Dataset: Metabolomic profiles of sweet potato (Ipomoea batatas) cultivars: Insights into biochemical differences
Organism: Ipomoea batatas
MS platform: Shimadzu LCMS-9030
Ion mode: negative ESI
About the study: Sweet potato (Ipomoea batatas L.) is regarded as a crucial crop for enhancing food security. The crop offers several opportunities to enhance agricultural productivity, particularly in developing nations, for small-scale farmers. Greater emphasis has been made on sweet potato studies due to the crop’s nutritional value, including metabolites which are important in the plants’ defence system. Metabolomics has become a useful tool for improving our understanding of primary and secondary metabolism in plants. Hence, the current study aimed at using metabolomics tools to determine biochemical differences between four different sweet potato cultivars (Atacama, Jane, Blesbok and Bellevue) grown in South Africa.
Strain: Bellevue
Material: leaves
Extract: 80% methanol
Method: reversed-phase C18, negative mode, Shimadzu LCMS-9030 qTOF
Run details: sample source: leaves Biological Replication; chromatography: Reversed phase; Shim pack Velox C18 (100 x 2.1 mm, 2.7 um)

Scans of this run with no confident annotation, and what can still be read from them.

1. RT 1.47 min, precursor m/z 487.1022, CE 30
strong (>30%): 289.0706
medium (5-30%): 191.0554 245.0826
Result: Tentatively Catechin 7-O-glucopyranoside, OCC1OC(Oc2cc(O)c3c(c2)OC(c2ccc(O)c(O)c2)C(O)C3)C(O)C(O)C1O or a related isomer (C21H24O11, [M+Cl]-). Likely class: Flavonoids. Another ion of the same compound would help confirm this. (p = 0.52).
Annotated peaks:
- 289.0706: C15H13O6-
- 191.0554: C7H11O6-

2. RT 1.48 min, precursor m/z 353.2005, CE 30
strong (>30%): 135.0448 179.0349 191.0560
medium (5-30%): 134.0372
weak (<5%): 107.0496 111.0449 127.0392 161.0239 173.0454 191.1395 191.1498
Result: Ranked ion formulas (unconfirmed): C16H33O6S-, score 0.84. If right, neutral C16H34O6S, [M-H]-. Assuming C16H33O6S-: fragments: 191.0560 C7H11O6-, 135.0448 C8H7O2-. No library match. The spectrum may be mixed.

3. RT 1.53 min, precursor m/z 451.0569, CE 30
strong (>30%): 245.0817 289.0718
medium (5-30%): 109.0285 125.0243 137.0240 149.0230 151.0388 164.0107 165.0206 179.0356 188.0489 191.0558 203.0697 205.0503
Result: Fragments with one fitting formula: 125.0243 C6H5O3-. Ranked ion formulas (unconfirmed): C17H15N4O9S-, score 0.38. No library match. The spectrum may be mixed.

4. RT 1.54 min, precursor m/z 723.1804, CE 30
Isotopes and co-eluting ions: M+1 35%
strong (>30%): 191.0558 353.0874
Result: Best ion formula, uncertain: C32H35O19-. Likely class: Organooxygen compounds. (p = 0.64).
Annotated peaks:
- 353.0874: C16H17O9-
- 191.0558: C7H11O6-

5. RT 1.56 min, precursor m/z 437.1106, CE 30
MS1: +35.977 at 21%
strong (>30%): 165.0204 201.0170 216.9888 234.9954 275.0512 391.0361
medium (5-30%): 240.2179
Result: Formula: undetermined. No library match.

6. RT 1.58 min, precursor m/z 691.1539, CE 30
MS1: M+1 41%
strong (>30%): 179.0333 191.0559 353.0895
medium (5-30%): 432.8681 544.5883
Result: Best ion formula, uncertain: C31H31O18-. A better scan would help confirm this.

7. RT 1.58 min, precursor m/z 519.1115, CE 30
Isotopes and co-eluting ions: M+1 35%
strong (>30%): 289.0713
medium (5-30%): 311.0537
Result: Best ion formula, uncertain: C22H24NaO13-. Another ion of the same compound would help confirm this. (p = 0.72).
Annotated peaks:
- 311.0537: C15H12NaO6-
- 289.0713: C15H13O6-

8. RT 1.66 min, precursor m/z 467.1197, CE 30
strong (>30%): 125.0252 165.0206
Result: Ion formula C21H23O12-; adduct and structure open. A better scan would help confirm this. (p = 0.97).
Annotated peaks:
- 125.0252: C6H5O3-

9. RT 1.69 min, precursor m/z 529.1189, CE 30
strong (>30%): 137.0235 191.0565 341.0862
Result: Best ion formula, uncertain: C20H26NaO15-. Another ion of the same compound would help confirm this. (p = 0.57).
Annotated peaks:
- 191.0565: C7H11O6-
- 137.0235: C7H5O3-

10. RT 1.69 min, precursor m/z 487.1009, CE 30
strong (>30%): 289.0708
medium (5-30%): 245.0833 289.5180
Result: Likely formula C21H24O11 ([M+Cl]-, ion C21H24ClO11-). (p = 0.81).
Annotated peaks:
- 289.0708: C15H13O6-

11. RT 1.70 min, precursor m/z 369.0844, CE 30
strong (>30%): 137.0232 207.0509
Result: Likely formula C16H18O10 ([M-H]-, ion C16H17O10-). A better scan would help confirm this. (p = 0.82) The spectrum may be mixed.
Ranked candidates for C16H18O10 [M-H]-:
- O=C(C=Cc1ccc(O)c(O)c1)OC1CC(O)(C(=O)O)C(O)C(O)C1O: 22%
- O=C(C=Cc1ccc(O)c(O)c1)OC1(O)CC(O)(C(=O)O)CC(O)C1O: 5%
- O=C(C=Cc1ccc(O)c(O)c1)OC1(C(=O)O)CC(O)C(O)C(O)C1O (in silico): 3%
- other: 70%
Annotated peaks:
- 207.0509: C7H11O7-
- 137.0232: C7H5O3-

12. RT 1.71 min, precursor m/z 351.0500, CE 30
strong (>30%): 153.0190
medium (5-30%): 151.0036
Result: Likely formula C13H16O9 ([M+Cl]-, ion C13H16ClO9-). Another ion of the same compound would help confirm this. (p = 0.81).
Annotated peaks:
- 153.0190: C7H5O4-

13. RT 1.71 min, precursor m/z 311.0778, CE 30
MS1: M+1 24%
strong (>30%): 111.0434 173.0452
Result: Likely formula C14H16O8 ([M-H]-, ion C14H15O8-). A better scan would help confirm this. (p = 0.81).
Ranked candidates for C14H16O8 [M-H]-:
- O=C(OC1CC(O)(C(=O)O)CC(O)C1O)c1ccc(O)cc1: 38%
- O=C(OC1CC(C(=O)O)C(O)C(O)C1O)c1ccccc1O: 5%
- O=C(OC1CC(O)(C(=O)O)CC(O)C1O)c1ccccc1O (in silico): 3%
- other: 54%
Annotated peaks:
- 173.0452: C7H9O5-

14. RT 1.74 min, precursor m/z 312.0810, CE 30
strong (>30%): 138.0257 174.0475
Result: Best ion formula, uncertain: C14H15O8-. What was isolated is the M+1 isotope of that ion.

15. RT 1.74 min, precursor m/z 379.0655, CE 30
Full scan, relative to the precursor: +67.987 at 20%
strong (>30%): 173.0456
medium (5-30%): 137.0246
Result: Likely formula C14H16O8 ([M-H+HCOONa]-, ion C15H16NaO10-). Another ion of the same compound would help confirm this. (p = 0.87).
Annotated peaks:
- 173.0456: C7H9O5-
- 137.0246: C7H5O3-

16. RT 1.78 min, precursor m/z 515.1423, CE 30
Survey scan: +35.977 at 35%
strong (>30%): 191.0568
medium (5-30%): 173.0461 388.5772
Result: Best ion formula, uncertain: C22H27O14-. A better scan would help confirm this.

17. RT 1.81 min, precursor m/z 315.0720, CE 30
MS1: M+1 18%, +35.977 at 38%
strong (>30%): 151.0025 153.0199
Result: Likely formula C13H16O9 ([M-H]-, ion C13H15O9-). A better scan would help confirm this. (p = 0.87).
Ranked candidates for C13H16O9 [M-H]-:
- Protocatechuic acid 4-O-beta-glucoside, O=C(O)c1ccc(OC2OC(CO)C(O)C(O)C2O)c(O)c1: 28%
- Protocatechuic acid 3-glucoside, O=C(O)c1ccc(O)c(OC2OC(CO)C(O)C(O)C2O)c1: 15%
- Gentisoyl glucoside, O=C(OC1OC(CO)C(O)C(O)C1O)c1cc(O)ccc1O: 11%
- O=C(O)c1ccc(O)cc1OC1OC(CO)C(O)C(O)C1O: 4%
- other: 42%
Annotated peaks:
- 153.0199: C7H5O4-

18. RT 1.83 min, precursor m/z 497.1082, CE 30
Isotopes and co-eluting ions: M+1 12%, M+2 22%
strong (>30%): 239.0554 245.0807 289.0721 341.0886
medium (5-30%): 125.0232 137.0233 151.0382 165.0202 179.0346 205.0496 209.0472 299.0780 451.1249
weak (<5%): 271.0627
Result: Likely formula C19H26O13 ([M+Cl]-, ion C19H26ClO13-). Another ion of the same compound would help confirm this. (p = 0.72).
Annotated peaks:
- 341.0886: C15H17O9-
- 245.0807: C14H13O4-
- 239.0554: C11H11O6-
- 205.0496: C11H9O4-
- 179.0346: C9H7O4-
- 137.0233: C7H5O3-

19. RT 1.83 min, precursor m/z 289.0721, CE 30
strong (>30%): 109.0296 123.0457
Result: Tentatively epicatechin, Oc1cc(O)c2c(c1)OC(c1ccc(O)c(O)c1)C(O)C2 (C15H14O6, [M-H]-). A better scan would help confirm this. (p = 0.51).
Ranked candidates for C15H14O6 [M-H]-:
- epicatechin, Oc1cc(O)c2c(c1)OC(c1ccc(O)c(O)c1)C(O)C2: 51%
- Oc1cc(O)c(CC2OC2c2ccc(O)c(O)c2)c(O)c1: 4%
- other: 45%
Annotated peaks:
- 123.0457: C7H7O2-
- 109.0296: C6H5O2-

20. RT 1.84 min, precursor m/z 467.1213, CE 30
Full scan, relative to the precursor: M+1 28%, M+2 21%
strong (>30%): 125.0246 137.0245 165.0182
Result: Best ion formula, uncertain: C21H23O12-. (p = 0.64).
Ranked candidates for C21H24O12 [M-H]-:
- CC1OC(OC(C(=O)c2c(O)cc(O)cc2O)C(O)c2ccc(O)c(O)c2)C(O)C(O)C1O: 12%
- other: 88%
Annotated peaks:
- 165.0182: C8H5O4-
- 137.0245: C7H5O3-
- 125.0246: C6H5O3-

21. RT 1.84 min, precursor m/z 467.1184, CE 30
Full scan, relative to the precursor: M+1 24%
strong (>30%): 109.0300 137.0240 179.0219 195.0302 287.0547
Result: Ion formula C21H23O12-; adduct and structure open. A better scan would help confirm this. (p = 0.94).
Annotated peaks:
- 287.0547: C15H11O6-
- 195.0302: C9H7O5-
- 137.0240: C7H5O3-
- 109.0300: C6H5O2-

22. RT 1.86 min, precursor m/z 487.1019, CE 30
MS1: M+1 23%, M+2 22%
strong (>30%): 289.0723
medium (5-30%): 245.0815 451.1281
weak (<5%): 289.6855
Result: Likely formula C21H24O11 ([M+Cl]-, ion C21H24ClO11-). (p = 0.81).
Annotated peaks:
- 289.0723: C15H13O6-
- 245.0815: C14H13O4-

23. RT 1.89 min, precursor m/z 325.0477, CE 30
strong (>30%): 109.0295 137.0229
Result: Tentatively epicatechin, Oc1cc(O)c2c(c1)OC(c1ccc(O)c(O)c1)C(O)C2 (C15H14O6, [M+Cl]-). A better scan would help confirm this. (p = 0.53).
Ranked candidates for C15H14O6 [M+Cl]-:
- epicatechin, Oc1cc(O)c2c(c1)OC(c1ccc(O)c(O)c1)C(O)C2: 53%
- other: 47%
Annotated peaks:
- 109.0295: C6H5O2-

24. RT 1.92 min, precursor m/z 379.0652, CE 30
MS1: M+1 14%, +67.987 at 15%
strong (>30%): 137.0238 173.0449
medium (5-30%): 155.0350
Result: Likely formula C14H16O8 ([M-H+HCOONa]-, ion C15H16NaO10-). Another ion of the same compound would help confirm this. (p = 0.93).
Annotated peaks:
- 173.0449: C7H9O5-
- 155.0350: C7H7O4-
- 137.0238: C7H5O3-

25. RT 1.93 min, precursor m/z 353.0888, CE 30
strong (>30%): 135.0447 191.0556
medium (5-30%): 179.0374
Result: [M-H]- of C16H18O9, probably Chlorogenic Acid, O=C(C=Cc1ccc(O)c(O)c1)OC1CC(O)(C(=O)O)CC(O)C1O. Likely class: Cinnamic acids and derivatives. (p = 0.86).
Ranked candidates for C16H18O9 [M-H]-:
- Chlorogenic Acid, O=C(C=Cc1ccc(O)c(O)c1)OC1CC(O)(C(=O)O)CC(O)C1O: 86%
- Cryptochlorogenic acid, O=C(C=Cc1ccc(O)c(O)c1)OC1C(O)CC(O)(C(=O)O)CC1O: 4%
- other: 10%
Annotated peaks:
- 191.0556: C7H11O6- quinate
- 135.0447: C8H7O2- from *C=Cc1ccc(O)c(O)c1

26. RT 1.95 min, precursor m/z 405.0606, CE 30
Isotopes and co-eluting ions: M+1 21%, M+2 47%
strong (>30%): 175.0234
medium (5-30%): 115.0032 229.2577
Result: Best ion formula, uncertain: C16H18ClO10-. Another ion of the same compound would help confirm this.

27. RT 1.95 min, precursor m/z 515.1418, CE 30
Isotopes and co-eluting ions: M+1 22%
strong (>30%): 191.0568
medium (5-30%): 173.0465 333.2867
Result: Ion formula C22H27O14-; adduct and structure open. A better scan would help confirm this.

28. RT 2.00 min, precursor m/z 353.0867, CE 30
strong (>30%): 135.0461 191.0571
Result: Best ion formula, uncertain: C16H17O9-. A better scan would help confirm this.

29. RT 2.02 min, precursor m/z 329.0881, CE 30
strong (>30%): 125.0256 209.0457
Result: Likely formula C14H18O9 ([M-H]-, ion C14H17O9-). A better scan would help confirm this. (p = 0.84).
Ranked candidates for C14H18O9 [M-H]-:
- Myrciaphenone A, CC(=O)c1c(O)cc(O)cc1OC1OC(CO)C(O)C(O)C1O: 21%
- Phloracetophenone 4'-O-glucoside, CC(=O)c1c(O)cc(OC2OC(CO)C(O)C(O)C2O)cc1O: 3%
- other: 76%
Annotated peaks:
- 209.0457: C10H9O5-
